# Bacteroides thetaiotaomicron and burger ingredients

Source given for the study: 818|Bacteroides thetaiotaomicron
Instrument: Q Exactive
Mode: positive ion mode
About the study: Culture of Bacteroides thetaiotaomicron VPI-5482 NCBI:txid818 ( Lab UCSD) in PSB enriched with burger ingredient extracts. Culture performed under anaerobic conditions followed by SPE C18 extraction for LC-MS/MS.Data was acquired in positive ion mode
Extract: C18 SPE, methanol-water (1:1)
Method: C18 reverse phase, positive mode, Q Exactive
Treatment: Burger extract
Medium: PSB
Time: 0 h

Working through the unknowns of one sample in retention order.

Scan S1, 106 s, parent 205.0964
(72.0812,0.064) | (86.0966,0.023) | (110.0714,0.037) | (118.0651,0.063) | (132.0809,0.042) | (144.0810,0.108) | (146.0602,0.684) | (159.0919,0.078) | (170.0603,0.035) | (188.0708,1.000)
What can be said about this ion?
[M+H]+ of C11H12N2O2, probably Tryptophan, NC(Cc1c[nH]c2ccccc12)C(=O)O. (p = 0.84).
Structure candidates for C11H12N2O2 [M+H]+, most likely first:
0.84 Tryptophan, NC(Cc1c[nH]c2ccccc12)C(=O)O
0.16 none of these
Peak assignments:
118.0651 C8H8N+ from *c1c[nH]c2ccccc12
132.0809 C9H10N+ from *Cc1c[nH]c2ccccc12
144.0810 C10H10N+
146.0602 C9H8NO+
159.0919 C10H11N2+ tryptophan immonium
188.0708 C11H10NO2+

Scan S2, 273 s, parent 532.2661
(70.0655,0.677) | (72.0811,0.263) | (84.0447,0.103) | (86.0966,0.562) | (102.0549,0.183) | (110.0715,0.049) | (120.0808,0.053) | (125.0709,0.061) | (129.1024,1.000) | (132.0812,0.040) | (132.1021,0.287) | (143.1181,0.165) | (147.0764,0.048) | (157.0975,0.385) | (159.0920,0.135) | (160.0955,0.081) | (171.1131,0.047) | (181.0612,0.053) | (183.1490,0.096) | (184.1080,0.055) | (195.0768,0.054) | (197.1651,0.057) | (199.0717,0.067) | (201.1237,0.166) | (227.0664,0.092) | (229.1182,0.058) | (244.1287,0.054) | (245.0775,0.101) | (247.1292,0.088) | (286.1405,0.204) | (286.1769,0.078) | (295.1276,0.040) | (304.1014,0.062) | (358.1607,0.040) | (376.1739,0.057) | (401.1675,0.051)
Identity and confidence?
By mass alone: 159.0920 C10H11N2+, 157.0975 C7H13N2O2+, 143.1181 C7H15N2O+, 132.1021 C6H14NO2+, 129.1024 C6H13N2O+, 125.0709 C6H9N2O+, 120.0808 C8H10N+, 102.0549 C4H8NO2+, 86.0966 C5H12N+, 84.0447 C4H6NO+, 72.0811 C4H10N+, 70.0655 C4H8N+. Commonly read as 86.0966 (leucine or isoleucine immonium), 70.0655 (proline immonium), though other structures fit. Formula candidates: C27H38N3O8+ (94% of fragment height). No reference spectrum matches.

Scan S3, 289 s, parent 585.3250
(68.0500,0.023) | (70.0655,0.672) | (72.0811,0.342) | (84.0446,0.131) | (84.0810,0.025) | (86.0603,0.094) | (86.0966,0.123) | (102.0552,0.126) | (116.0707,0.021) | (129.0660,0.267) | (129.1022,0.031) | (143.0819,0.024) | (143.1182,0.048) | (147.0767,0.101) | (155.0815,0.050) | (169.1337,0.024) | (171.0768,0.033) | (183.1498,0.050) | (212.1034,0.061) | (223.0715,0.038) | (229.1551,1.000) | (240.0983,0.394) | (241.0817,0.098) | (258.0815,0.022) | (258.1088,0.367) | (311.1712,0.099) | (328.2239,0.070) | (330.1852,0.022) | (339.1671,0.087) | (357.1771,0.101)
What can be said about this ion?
Likely formula C26H44N6O9 ([M+H]+, ion C26H45N6O9+). (p = 0.82).
Peak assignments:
70.0655 C4H8N+
72.0811 C4H10N+
84.0446 C4H6NO+
86.0603 C4H8NO+
86.0966 C5H12N+
102.0552 C4H8NO2+
129.0660 C5H9N2O2+
143.1182 C7H15N2O+
147.0767 C5H11N2O3+
155.0815 C7H11N2O2+
183.1498 C10H19N2O+
212.1034 C9H14N3O3+
229.1551 C11H21N2O3+
240.0983 C10H14N3O4+
241.0817 C10H13N2O5+
258.1088 C10H16N3O5+
328.2239 C16H30N3O4+
339.1671 C15H23N4O5+
357.1771 C15H25N4O6+

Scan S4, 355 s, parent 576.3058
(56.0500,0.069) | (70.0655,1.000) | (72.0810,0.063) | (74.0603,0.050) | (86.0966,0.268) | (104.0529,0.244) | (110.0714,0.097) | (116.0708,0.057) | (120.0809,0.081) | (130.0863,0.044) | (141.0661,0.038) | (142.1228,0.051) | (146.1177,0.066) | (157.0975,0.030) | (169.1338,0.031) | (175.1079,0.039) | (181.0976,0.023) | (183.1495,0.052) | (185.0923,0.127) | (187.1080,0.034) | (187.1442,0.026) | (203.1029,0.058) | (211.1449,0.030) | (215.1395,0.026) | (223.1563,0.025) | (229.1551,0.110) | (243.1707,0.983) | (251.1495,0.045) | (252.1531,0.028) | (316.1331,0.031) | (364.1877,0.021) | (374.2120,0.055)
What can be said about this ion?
By mass alone: 146.1177 C7H16NO2+, 142.1228 C8H16NO+, 120.0809 C8H10N+, 116.0708 C5H10NO2+, 110.0714 C5H8N3+, 86.0966 C5H12N+, 72.0810 C4H10N+, 70.0655 C4H8N+, 56.0500 C3H6N+. Commonly read as 86.0966 (leucine or isoleucine immonium), 70.0655 (proline immonium), though other structures fit. No formula scored well. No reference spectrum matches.

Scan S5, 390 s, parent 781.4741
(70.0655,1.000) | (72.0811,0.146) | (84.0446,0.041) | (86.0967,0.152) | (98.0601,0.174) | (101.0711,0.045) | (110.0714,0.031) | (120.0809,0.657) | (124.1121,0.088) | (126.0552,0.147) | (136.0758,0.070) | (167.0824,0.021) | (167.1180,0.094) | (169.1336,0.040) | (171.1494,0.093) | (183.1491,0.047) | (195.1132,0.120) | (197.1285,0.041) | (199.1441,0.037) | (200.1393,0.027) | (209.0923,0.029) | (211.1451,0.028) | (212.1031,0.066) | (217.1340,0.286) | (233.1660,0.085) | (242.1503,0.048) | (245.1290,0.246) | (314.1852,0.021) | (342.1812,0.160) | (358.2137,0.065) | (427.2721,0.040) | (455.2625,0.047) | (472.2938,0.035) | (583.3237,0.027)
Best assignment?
By mass alone: 171.1494 C9H19N2O+, 167.1180 C9H15N2O+, 136.0758 C8H10NO+, 126.0552 C6H8NO2+, 124.1121 C8H14N+, 120.0809 C8H10N+, 98.0601 C5H8NO+, 86.0967 C5H12N+, 72.0811 C4H10N+, 70.0655 C4H8N+. Commonly read as 120.0809 (phenylalanine immonium), 86.0967 (leucine or isoleucine immonium), 70.0655 (proline immonium), though other structures fit. No formula scored well. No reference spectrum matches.

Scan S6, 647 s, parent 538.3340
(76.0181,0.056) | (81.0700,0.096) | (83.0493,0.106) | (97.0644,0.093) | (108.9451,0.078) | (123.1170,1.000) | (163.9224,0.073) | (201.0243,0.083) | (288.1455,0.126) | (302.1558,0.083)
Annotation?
By mass alone: 123.1170 C9H15+, 97.0644 C6H9O+, 83.0493 C5H7O+, 81.0700 C6H9+. No formula scored well. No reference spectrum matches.
